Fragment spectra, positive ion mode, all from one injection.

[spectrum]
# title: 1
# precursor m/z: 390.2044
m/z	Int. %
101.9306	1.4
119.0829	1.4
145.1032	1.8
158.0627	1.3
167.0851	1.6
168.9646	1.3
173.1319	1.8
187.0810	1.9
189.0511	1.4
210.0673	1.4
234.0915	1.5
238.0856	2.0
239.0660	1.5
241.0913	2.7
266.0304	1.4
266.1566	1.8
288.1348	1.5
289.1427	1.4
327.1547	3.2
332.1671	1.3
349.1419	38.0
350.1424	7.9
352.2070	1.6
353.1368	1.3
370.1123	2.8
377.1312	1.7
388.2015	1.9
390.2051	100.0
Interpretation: Composition C23H29NNaO3+; not identified further. This ion alone may not settle the call. tR 8.4 min.

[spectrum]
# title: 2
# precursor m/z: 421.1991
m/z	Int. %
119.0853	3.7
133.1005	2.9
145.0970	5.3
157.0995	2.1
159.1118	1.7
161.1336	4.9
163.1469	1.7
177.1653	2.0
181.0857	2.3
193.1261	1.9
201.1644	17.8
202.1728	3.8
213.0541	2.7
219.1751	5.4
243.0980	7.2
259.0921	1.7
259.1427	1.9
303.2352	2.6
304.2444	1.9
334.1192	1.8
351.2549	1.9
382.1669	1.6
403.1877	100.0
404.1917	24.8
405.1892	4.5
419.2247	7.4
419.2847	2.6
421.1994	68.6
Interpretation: C24H30NaO5+; most likely C24H30O5 as [M+Na]+. No structure assigned. tR 8.4 min.
Possible structures for C24H30O5 [M+Na]+ (probability): Beraprost, CC#CCC(C)C(O)C=CC1C(O)CC2Oc3c(CCCC(=O)O)cccc3C21 34% | none of these 66%
Peak formulas, by exact mass: m/z 243.0980 C13H16NaO3+ | m/z 403.1877 C24H28NaO4+ loss of H2O | m/z 421.1994 C24H30NaO5+ precursor

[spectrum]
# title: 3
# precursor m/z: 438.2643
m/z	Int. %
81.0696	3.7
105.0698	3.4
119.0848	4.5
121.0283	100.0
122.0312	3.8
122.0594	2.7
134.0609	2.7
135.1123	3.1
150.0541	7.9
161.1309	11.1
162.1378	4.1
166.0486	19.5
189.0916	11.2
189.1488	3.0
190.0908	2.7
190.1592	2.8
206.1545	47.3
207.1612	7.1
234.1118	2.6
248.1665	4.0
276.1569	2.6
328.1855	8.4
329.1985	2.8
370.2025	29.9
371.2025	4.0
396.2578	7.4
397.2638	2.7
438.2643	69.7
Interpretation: Best ion formula, uncertain: C27H36NO4+. This scan alone may not settle the call. tR 8.4 min.
Peak formulas, by exact mass: m/z 119.0848 C9H11+ | m/z 121.0283 C7H5O2+ | m/z 150.0541 C8H8NO2+ | m/z 166.0486 C8H8NO3+ | m/z 189.0916 C12H13O2+ | m/z 206.1545 C13H20NO+ | m/z 438.2643 C27H36NO4+ precursor

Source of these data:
Organism: Citrus sinensis
Acquired on: maXis 4G
Preparation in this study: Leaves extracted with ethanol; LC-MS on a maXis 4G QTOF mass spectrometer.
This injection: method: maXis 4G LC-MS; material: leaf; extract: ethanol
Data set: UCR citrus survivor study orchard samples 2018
